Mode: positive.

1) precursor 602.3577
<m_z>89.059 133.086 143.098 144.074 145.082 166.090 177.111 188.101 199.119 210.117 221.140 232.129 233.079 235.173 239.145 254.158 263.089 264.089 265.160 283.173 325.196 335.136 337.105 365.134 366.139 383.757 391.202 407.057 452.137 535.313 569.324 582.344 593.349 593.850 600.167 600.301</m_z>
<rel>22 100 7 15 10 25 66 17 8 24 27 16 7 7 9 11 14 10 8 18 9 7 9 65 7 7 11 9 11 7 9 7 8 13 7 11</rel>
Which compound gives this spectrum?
Fragments with one fitting formula: 133.086 C6H13O3+, 89.059 C4H9O2+. Observed at 4.2 min.

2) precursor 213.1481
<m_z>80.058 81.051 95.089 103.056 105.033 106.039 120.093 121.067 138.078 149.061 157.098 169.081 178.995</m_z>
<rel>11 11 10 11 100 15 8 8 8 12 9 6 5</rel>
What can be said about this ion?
Best ion formula, uncertain: C12H21O3+. (p = 0.79). Observed at 5.0 min.
Possible structures for C12H20O3 [M+H]+ (probability): Dihydrojasmonic Acid, CCCCCC1C(=O)CCC1CC(=O)O 0.26; none of these 0.74
Assigned peaks: 105.033 = C7H5O+

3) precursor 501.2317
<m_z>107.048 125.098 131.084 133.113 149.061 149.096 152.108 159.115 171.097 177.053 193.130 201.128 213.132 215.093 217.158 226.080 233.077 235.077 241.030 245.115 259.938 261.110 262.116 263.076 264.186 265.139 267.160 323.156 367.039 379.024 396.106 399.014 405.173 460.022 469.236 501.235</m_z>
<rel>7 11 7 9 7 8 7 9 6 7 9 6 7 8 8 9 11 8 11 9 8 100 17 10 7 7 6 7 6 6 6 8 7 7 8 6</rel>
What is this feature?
Fragments with one fitting formula: 149.096 C10H13O+. Observed at 5.4 min.

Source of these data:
Species: Homo sapiens
Mass spectrometer: maXis
Study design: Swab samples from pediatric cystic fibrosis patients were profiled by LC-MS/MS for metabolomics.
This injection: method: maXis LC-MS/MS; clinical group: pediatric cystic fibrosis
Data set: Pediatric CF samples
Keywords: Cystic fibrosis, pediatric
